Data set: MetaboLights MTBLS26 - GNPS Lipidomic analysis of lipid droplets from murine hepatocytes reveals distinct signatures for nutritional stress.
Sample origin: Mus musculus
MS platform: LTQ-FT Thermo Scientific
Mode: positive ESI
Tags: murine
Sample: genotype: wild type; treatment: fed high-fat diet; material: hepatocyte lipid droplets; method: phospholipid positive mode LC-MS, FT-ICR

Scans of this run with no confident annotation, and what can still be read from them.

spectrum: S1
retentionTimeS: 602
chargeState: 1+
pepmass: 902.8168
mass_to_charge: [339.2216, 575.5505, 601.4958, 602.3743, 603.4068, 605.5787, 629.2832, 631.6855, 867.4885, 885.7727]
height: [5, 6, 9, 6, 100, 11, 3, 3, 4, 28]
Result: Tentative composition C57H108NO6+. Much of the strong signal is not assigned to this ion.

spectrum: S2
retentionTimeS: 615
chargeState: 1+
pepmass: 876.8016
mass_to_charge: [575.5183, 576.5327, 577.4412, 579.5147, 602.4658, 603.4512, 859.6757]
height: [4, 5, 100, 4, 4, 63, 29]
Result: Tentative composition C55H106NO6+. Much of the strong signal is not assigned to this ion.

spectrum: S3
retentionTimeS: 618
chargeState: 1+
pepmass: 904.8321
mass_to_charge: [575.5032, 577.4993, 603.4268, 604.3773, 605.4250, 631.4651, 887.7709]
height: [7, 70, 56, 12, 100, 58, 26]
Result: Tentative composition C57H110NO6+. Much of the strong signal is not assigned to this ion.

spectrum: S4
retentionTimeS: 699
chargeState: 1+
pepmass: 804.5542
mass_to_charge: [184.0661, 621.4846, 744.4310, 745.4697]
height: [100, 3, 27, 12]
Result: Tentative composition C44H80NNaO8P+.

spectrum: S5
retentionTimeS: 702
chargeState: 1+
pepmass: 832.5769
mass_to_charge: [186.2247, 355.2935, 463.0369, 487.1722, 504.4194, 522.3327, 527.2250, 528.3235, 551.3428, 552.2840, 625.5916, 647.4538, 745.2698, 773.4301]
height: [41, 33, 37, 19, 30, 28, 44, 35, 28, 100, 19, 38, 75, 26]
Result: Tentative composition C48H81NO8P+. What was isolated is the M+2 isotope of that ion.

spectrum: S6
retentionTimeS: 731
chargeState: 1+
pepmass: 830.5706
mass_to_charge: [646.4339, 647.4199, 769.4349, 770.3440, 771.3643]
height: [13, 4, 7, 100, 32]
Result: Tentative composition C48H81NO8P+. Much of the strong signal is not assigned to this ion.

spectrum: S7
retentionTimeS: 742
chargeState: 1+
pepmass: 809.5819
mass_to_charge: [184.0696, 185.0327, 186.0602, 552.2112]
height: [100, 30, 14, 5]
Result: Tentative composition C45H82N2O8P+.

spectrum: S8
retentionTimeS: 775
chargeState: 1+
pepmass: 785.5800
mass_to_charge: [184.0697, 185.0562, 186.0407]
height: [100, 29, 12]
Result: Tentative composition C43H82N2O8P+.

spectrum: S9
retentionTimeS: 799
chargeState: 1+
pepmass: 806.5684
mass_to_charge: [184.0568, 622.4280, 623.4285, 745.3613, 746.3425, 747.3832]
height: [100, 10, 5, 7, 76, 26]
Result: Tentative composition C46H81NO8P+. A better scan would help confirm this.

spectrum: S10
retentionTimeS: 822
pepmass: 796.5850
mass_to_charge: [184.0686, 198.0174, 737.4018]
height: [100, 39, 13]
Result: Tentative composition C45H83NO8P+. Much of the strong signal is not assigned to this ion.

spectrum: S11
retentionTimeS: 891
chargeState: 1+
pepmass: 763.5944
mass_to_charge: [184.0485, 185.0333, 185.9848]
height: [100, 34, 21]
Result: A weak lead: PC 33:1, C41H80NO8P, [M+NH4]+. A better scan would help confirm this.

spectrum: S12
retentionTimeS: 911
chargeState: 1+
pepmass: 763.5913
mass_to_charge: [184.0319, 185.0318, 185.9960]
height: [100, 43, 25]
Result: A weak lead: PC 33:1, C41H80NO8P, [M+NH4]+. A better scan would help confirm this.
Annotated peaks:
- 185.9960 C6H5NO4P+
- 185.0318 C3H10N2O5P+

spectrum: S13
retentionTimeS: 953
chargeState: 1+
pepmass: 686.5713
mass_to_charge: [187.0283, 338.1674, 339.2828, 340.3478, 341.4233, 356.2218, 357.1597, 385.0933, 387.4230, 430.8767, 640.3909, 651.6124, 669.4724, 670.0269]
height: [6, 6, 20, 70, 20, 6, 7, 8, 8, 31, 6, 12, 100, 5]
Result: Tentative composition C43H76NO5+. Much of the strong signal is not assigned to this ion.

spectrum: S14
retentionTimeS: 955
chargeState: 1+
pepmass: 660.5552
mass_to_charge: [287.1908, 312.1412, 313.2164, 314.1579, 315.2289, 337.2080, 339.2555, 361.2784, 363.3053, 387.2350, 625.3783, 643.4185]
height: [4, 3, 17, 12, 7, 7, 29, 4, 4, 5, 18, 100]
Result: Tentative composition C41H74NO5+. A better scan would help confirm this. Much of the strong signal is not assigned to this ion.

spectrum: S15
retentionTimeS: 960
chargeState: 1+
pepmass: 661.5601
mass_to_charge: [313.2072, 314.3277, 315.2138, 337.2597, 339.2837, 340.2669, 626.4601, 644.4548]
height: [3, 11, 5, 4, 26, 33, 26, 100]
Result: Tentative composition C41H74NO5+. What was isolated is the M+1 isotope of that ion.

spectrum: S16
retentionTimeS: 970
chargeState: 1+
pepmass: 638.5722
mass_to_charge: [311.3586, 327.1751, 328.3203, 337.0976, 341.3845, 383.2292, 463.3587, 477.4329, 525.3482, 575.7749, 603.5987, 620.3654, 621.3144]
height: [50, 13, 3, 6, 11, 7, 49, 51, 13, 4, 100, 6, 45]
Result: Tentative composition C39H76NO5+. A better scan would help confirm this. Much of the strong signal is not assigned to this ion.

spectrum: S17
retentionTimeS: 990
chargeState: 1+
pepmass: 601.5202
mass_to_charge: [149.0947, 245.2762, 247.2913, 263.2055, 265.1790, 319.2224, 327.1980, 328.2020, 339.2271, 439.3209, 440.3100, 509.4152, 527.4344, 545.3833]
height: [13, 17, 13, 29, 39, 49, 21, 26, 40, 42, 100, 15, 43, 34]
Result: Tentative composition C39H69O4+. Much of the strong signal is not assigned to this ion.

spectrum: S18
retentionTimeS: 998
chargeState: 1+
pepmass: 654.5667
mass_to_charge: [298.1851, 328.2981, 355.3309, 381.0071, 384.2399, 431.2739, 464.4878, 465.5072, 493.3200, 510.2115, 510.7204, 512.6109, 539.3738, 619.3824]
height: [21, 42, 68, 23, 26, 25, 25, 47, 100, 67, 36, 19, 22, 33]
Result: Tentative composition C39H76NO6+. A better scan would help confirm this. Much of the strong signal is not assigned to this ion.

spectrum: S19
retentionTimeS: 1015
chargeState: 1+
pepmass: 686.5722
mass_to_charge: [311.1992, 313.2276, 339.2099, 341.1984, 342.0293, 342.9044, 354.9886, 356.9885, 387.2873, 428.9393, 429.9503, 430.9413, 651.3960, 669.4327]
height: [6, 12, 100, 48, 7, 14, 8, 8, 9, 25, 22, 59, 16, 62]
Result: Tentative composition C43H76NO5+. Much of the strong signal is not assigned to this ion.

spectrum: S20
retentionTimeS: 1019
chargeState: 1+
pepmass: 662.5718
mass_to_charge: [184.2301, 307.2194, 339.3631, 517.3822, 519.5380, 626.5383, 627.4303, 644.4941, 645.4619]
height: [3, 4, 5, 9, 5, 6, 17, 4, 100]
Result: Tentative composition C41H76NO5+. A better scan would help confirm this. Much of the strong signal is not assigned to this ion.

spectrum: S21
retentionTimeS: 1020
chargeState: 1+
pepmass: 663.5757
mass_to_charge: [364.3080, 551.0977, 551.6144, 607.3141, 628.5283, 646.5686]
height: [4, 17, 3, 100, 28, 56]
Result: Tentative composition C41H76NO5+. What was isolated is the M+1 isotope of that ion.

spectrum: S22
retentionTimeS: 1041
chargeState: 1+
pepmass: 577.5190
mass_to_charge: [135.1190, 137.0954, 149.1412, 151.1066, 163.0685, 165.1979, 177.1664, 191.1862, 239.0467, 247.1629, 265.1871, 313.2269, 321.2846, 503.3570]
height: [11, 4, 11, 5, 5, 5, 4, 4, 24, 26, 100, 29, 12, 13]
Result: Tentative composition C37H69O4+. Much of the strong signal is not assigned to this ion.

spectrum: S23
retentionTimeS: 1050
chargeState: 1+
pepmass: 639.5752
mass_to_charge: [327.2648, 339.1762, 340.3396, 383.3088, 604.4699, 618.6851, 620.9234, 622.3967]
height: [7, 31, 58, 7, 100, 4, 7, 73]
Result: Tentative composition C39H76NO5+. What was isolated is the M+1 isotope of that ion.

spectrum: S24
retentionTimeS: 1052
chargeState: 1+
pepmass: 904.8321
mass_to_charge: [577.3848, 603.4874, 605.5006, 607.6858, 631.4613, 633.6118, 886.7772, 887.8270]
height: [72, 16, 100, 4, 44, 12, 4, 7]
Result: Tentative composition C57H110NO6+. Much of the strong signal is not assigned to this ion.

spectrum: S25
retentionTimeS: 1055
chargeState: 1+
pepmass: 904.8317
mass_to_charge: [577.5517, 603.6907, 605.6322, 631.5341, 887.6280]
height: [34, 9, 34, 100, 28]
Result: Tentative composition C57H110NO6+. A better scan would help confirm this. Much of the strong signal is not assigned to this ion.

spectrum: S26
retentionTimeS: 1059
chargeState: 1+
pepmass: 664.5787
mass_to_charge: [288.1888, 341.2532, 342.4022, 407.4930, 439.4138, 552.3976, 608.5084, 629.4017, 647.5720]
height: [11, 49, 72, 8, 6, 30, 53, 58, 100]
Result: Tentative composition C41H76NO5+. What was isolated is the M+2 isotope of that ion.

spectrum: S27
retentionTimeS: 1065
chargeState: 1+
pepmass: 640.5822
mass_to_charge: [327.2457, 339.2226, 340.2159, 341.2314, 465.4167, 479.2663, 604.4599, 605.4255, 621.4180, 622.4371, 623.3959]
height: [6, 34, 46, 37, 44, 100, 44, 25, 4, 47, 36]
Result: Tentative composition C39H78NO5+. A better scan would help confirm this. Much of the strong signal is not assigned to this ion.

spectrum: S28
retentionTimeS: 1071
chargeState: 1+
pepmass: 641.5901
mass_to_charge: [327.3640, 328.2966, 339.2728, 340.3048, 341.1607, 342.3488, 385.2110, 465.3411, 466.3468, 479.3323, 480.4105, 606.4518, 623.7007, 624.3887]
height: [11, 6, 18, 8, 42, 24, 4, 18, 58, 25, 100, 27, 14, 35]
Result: Tentative composition C39H78NO5+. What was isolated is the M+1 isotope of that ion.

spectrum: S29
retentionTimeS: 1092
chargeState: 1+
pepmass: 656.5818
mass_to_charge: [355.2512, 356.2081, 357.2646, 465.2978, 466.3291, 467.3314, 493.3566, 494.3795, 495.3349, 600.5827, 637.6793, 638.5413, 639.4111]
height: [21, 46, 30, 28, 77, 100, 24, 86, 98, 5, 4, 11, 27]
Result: Tentative composition C39H78NO6+. A better scan would help confirm this. Much of the strong signal is not assigned to this ion.
